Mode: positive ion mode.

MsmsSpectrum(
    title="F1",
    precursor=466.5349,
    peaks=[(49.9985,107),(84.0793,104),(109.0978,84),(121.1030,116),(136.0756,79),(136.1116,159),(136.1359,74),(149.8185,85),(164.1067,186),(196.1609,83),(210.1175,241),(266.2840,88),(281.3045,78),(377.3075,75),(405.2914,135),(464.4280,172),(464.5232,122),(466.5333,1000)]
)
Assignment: Best ion formula, uncertain: C32H68N+. A better scan would help confirm this. Elutes at 584 s.

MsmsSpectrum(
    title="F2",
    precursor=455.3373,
    peaks=[(86.0964,76),(109.0669,69),(120.0771,76),(127.1398,91),(139.0624,75),(153.0543,1000,"C8H9O3+"),(154.0593,262),(171.0720,80),(214.1455,72),(265.2504,71,"C18H33O+"),(268.9539,89),(372.3091,77),(396.1451,80),(436.4860,77),(452.2326,83),(452.3806,93),(452.5216,135),(453.5297,172)]
)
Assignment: Ion C26H47O6+, likely [M+H]+ of C26H46O6; structure open. Another ion of the same compound would help confirm this. Elutes at 578 s.

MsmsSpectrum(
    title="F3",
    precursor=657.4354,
    peaks=[(107.0473,57),(163.1109,155,"C11H15O+"),(219.1761,156),(259.1718,71),(267.1233,1000,"C14H19O5+"),(268.1250,205),(323.1846,966,"C18H27O5+"),(324.1875,204),(379.2462,85,"C22H35O5+"),(415.1748,313,"C23H27O7+"),(416.1786,97),(433.1845,150,"C23H29O8+"),(434.1876,70),(471.2388,148,"C27H35O7+"),(472.2418,60),(489.2463,72,"C27H37O8+"),(527.2985,221,"C31H43O7+"),(528.3041,180)]
)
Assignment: [M+H]+ of C39H60O8; best candidate, uncertain: CC(C)(C)c1cc(CCC(=O)OCC(CO)(CO)COC(=O)CCc2cc(C(C)(C)C)c(O)c(C(C)(C)C)c2)cc(C(C)(C)C)c1O. Class: Benzene and substituted derivatives. Elutes at 510 s.
Structure candidates for C39H60O8 [M+H]+, most likely first: CC(C)(C)c1cc(CCC(=O)OCC(CO)(CO)COC(=O)CCc2cc(C(C)(C)C)c(O)c(C(C)(C)C)c2)cc(C(C)(C)C)c1O: 0.64; CC(C)(C)c1cc(CCC(=O)OCC(C)(COC(=O)CCc2cc(C(C)(C)C)c(O)c(C(C)(C)C)c2)C(O)O)cc(C(C)(C)C)c1O: 0.07; something else: 0.29

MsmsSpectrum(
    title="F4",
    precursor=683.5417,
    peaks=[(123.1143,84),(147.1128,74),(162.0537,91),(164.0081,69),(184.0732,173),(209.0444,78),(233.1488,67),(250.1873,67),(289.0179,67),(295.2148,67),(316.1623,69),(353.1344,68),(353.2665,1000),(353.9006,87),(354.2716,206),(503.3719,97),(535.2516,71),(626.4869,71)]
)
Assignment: The ion is C38H76NaO8+. A better scan would help confirm this. Elutes at 506 s.

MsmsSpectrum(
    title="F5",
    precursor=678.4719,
    peaks=[(72.0301,48),(83.0473,49),(104.1110,46),(140.0747,46),(150.0865,52),(184.0738,1000),(185.0780,89),(204.1422,52),(239.0968,50),(245.1313,45),(267.1237,73,"C14H19O5+"),(313.2751,51),(368.7547,53),(521.3392,57),(534.4902,55,"C34H64NO3+"),(536.5024,52,"C34H66NO3+"),(537.4999,43),(678.4669,99,"C35H69NO9P+ (precursor)")]
)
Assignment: Best ion formula, uncertain: C35H69NO9P+. Elutes at 516 s.

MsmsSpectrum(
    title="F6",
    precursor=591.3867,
    peaks=[(104.1068,45),(140.0675,47),(163.9321,47),(214.1717,50),(258.1214,44),(262.1386,48),(267.1444,45,"C11H23O7+"),(318.1986,55),(336.2992,45),(367.1346,50,"C18H23O8+"),(461.2500,52,"C26H37O7+"),(479.2591,401,"C26H39O8+"),(480.2674,54),(493.3630,47,"C33H49O3+"),(517.3109,80,"C30H45O7+"),(518.3115,50),(589.3836,71),(591.3859,1000,"C34H55O8+ (precursor)")]
)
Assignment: Best ion formula, uncertain: C34H55O8+. Elutes at 577 s.

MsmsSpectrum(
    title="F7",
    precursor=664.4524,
    peaks=[(86.0963,126,"C5H12N+"),(98.9830,103,"H4O4P+"),(107.0870,111),(124.9992,118,"C2H6O4P+"),(152.0750,108),(154.8973,116),(184.0737,1000),(185.0735,250),(186.0734,113),(219.0955,103),(228.1286,111),(264.2681,171,"C18H34N+"),(290.0904,109),(293.1115,103,"C12H22O6P+"),(349.2641,114),(519.2623,162),(661.4114,106),(664.4532,146,"C34H67NO9P+ (precursor)")]
)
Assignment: A weak lead: PC 26:1;O, C34H66NO9P, [M+H]+. Elutes at 503 s.

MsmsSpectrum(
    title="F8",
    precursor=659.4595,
    peaks=[(98.1088,134),(262.2497,149),(264.2728,183),(269.1491,332),(314.2744,181),(319.2166,158,"C22H27N2+"),(375.1964,185),(443.3177,204,"C28H43O4+"),(463.2769,132),(465.3241,194),(547.3337,215,"C28H48N2NaO7+"),(548.3409,151),(548.3973,132),(599.4457,447),(600.4373,130),(615.5396,132),(657.4603,153),(659.4629,1000)]
)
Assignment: Ion C36H64N2NaO7+, likely [M+Na]+ of C36H64N2O7; structure open. A better scan would help confirm this. Elutes at 585 s.

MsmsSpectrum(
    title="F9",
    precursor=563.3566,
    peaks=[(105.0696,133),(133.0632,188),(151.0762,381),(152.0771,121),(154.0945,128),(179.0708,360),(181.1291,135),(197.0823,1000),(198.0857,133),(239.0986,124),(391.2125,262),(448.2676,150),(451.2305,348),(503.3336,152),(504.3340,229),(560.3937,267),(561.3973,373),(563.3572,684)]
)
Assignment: Best ion formula, uncertain: C30H52NaO8+. A better scan would help confirm this. Elutes at 576 s.

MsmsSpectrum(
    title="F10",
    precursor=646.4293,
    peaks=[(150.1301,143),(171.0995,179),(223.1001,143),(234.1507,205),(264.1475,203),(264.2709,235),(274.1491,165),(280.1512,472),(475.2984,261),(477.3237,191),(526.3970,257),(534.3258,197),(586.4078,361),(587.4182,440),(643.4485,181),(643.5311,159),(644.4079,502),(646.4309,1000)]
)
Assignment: Precursor loses C2H4O2 to 586.4078. Formula: undetermined. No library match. Elutes at 582 s.

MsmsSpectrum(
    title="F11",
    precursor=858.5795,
    peaks=[(104.1090,191),(121.1011,157,"C9H13+"),(162.0544,145,"C9H8NO2+"),(184.0732,1000,"C5H15NO4P+"),(193.1440,133,"C9H21O4+"),(261.0363,129),(349.1464,131),(439.3654,141),(507.2809,129),(508.4052,133),(577.5219,149),(601.5227,131),(675.5112,147),(675.6186,278),(799.5197,217),(836.6990,141),(856.8170,137),(858.5834,509,"C46H85NO11P+ (precursor)")]
)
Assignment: Best ion formula, uncertain: C46H85NO11P+. A better scan would help confirm this. Elutes at 517 s.

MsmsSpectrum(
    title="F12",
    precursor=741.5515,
    peaks=[(86.1001,96),(146.9822,135),(164.0099,135,"C4H7NO4P+"),(184.0740,1000),(556.5007,129),(558.4869,262,"C36H64NO3+"),(559.4828,167),(599.5099,137),(601.5175,96),(602.5288,98),(603.5359,160),(605.5469,107),(681.5004,83),(682.4794,205,"C38H69NO7P+"),(683.4675,133,"C37H68N2O7P+"),(683.5223,214),(739.5687,111),(741.5551,170,"C41H78N2O7P+ (precursor)")]
)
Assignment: Best ion formula, uncertain: C41H78N2O7P+. Elutes at 562 s.

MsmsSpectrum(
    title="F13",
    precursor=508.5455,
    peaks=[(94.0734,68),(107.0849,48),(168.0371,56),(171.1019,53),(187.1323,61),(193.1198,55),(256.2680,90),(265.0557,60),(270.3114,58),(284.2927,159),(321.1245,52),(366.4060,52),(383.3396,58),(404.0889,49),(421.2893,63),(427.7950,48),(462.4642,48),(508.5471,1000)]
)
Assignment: Best ion formula, uncertain: C34H70NO+. A better scan would help confirm this. Elutes at 552 s.

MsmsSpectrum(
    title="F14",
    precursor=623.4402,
    peaks=[(86.0943,157),(127.8554,86),(139.1464,89,"C10H19+"),(184.0737,1000),(185.0738,206),(208.9781,96),(248.1678,80),(265.2690,90),(271.1058,93),(308.2192,80,"C18H30NO3+"),(321.2402,80,"C20H33O3+"),(346.9899,90),(364.2474,105),(439.4167,126),(439.4537,86),(440.4203,93),(479.2596,83),(532.7613,87)]
)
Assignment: A weak lead: PC 23:1, C31H60NO8P, [M+NH4]+. Elutes at 507 s.

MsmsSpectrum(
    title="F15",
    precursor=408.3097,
    peaks=[(86.0964,186),(94.0267,204),(124.9999,156),(136.0734,288),(150.0894,170,"C9H12NO+"),(164.1079,313),(178.1198,351),(179.1249,199),(183.0966,197),(184.0737,229,"C12H10NO+"),(192.1335,199),(206.1536,265,"C13H20NO+"),(209.1167,127,"C12H17O3+"),(250.1792,1000,"C15H24NO2+"),(251.1825,325),(264.2699,136,"C18H34N+"),(266.1748,286,"C15H24NO3+"),(267.1775,274)]
)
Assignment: Best ion formula, uncertain: C24H42NO4+. The call may need more than this one scan. Elutes at 531 s.

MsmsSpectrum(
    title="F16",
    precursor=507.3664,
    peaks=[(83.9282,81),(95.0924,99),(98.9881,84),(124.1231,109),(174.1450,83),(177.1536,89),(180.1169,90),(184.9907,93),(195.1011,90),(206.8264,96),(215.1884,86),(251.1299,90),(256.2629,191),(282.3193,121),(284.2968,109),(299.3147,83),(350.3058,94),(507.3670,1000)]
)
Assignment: Best ion formula, uncertain: C28H52NaO6+. The call may need more than this one scan. Elutes at 579 s.

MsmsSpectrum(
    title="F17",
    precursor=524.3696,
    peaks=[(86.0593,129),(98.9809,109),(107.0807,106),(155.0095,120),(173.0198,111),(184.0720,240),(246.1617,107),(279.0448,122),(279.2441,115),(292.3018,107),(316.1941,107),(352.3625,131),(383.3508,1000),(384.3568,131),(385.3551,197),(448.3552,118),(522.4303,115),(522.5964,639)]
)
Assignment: Best ion formula, uncertain: C26H55NO7P+. Elutes at 508 s.

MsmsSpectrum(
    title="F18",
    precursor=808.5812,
    peaks=[(86.0967,67,"C5H12N+"),(87.1028,43),(95.0847,68,"C7H11+"),(146.9819,80),(184.0738,1000),(265.9827,53),(341.3023,52,"C21H41O3+"),(441.2541,45),(494.3900,43),(622.4828,43,"C33H69NO7P+"),(627.4611,113),(627.5385,48),(628.4661,67,"C35H67NO6P+"),(749.4998,45),(751.4445,59),(751.5342,63),(804.6085,46),(805.5656,47)]
)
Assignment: Best ion formula, uncertain: C46H83NO8P+. Class: Glycerophospholipids. Elutes at 575 s.

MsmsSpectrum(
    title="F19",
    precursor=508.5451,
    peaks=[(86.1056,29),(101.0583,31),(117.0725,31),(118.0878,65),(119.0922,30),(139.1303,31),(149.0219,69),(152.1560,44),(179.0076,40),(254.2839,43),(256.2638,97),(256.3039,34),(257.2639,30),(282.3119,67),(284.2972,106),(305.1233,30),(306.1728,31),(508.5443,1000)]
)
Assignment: Best ion formula, uncertain: C34H70NO+. A better scan would help confirm this. Elutes at 586 s.

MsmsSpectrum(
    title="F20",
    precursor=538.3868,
    peaks=[(95.0855,74,"C7H11+"),(159.0689,78),(173.0602,74,"C11H9O2+"),(198.0528,76),(264.2668,129,"C18H34N+"),(265.2725,74),(284.2938,152,"C18H38NO+"),(294.3139,82,"C20H40N+"),(341.3427,86,"C22H45O2+"),(353.1083,76),(355.3793,77),(366.3712,89,"C24H48NO+"),(397.3667,902,"C25H49O3+"),(398.3719,355),(398.9068,78),(497.2730,105),(536.5079,76),(536.5771,1000)]
)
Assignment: Best ion formula, uncertain: C27H57NO7P+. Class: Glycerophospholipids. Elutes at 524 s.

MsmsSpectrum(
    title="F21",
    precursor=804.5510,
    peaks=[(124.9996,46,"C2H6O4P+"),(146.9825,87,"C4H4O4P+"),(184.0749,1000,"C12H10NO+"),(185.0786,101),(600.5064,39),(603.5526,43),(621.4868,118),(622.4882,68,"C37H69NO4P+"),(623.5020,58),(624.5021,48),(661.6086,57),(745.4829,165,"C43H70O8P+"),(746.4875,54),(747.4855,43),(784.5813,46),(785.5843,54),(800.5668,45),(804.5497,120,"C46H79NO8P+ (precursor)")]
)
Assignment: Likely the lipid PC 38:7 (C46H78NO8P, [M+H]+). Elutes at 544 s.

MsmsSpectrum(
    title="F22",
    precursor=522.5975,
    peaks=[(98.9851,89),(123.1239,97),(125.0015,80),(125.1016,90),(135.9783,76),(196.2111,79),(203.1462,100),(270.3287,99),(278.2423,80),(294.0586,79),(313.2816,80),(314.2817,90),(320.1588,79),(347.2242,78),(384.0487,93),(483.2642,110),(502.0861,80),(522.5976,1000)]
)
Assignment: Best ion formula, uncertain: C36H76N+. A better scan would help confirm this. Elutes at 547 s.

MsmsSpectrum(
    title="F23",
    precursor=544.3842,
    peaks=[(102.0421,94),(135.0826,101),(161.0594,267,"C10H9O2+"),(162.0632,136),(179.0742,136),(183.0639,195,"C9H11O4+"),(189.0530,290,"C11H9O3+"),(197.0802,161,"C10H13O4+"),(201.0791,155),(207.0639,440,"C11H11O4+"),(225.0743,1000,"C11H13O5+"),(226.0784,143),(227.0867,101,"C18H11+"),(258.1530,97),(281.1436,172),(370.2745,104),(413.3281,100),(482.3751,140)]
)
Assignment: Best ion formula, uncertain: C29H54NO8+. A better scan would help confirm this. Elutes at 563 s.

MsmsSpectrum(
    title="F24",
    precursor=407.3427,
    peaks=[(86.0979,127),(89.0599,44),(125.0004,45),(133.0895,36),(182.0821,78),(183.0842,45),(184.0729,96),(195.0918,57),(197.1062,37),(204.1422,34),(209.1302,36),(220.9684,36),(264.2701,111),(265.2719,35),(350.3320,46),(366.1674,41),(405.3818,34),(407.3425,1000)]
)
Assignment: Small ions: 89.0599 C4H9O2+. Commonly read as 89.0599 (polyethylene glycol unit), though other structures fit. Formula: undetermined. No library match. Elutes at 516 s.

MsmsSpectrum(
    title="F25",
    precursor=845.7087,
    peaks=[(88.0401,79,"C3H6NO2+"),(123.0774,78),(149.1305,79),(184.0733,1000,"C5H15NO4P+"),(213.1079,86),(341.2999,183),(366.1168,81),(371.3080,83),(434.0300,82),(465.2598,79),(662.6135,167,"C39H85NO4P+"),(671.4382,99),(703.6641,88),(725.5494,79),(726.5688,88),(790.5288,79),(829.4723,82),(843.5913,118)]
)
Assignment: Likely the lipid PC O-40:2 (C48H94NO7P, [M+NH4]+). Elutes at 494 s.

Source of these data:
Species named by the depositors: Homo sapiens
MS platform: maXis
Preparation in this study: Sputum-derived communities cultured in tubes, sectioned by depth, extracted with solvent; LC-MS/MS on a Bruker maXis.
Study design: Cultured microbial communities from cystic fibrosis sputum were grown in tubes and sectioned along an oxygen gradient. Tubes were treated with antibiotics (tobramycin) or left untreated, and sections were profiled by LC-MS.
Material: sputum culture section
Treatment: tobramycin
Title: 3D WinCF Tubes
Tags: cystic fibrosis
